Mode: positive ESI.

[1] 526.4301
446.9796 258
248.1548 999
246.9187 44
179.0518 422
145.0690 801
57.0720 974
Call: Tentative composition C27H60NO8+. This scan alone may not settle the call. Much of the strong signal is not assigned to this ion. Retention 690 s.

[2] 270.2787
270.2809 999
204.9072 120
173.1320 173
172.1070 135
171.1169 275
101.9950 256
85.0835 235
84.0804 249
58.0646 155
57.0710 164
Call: By mass alone: 84.0804 C5H10N+, 58.0646 C3H8N+. Commonly read as 84.0804 (lysine or pipecolate immonium), though other structures fit. Retention 691 s.

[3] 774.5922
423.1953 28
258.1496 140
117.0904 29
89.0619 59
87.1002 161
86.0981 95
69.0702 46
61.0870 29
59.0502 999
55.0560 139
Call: Tentative composition C39H84NO13+. Retention 690 s.

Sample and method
Mass spectrometer: 6545 Q-TOF LC/MS
Study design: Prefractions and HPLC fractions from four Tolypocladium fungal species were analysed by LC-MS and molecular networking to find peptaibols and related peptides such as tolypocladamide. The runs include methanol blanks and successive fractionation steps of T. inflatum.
Run type: blank
Study: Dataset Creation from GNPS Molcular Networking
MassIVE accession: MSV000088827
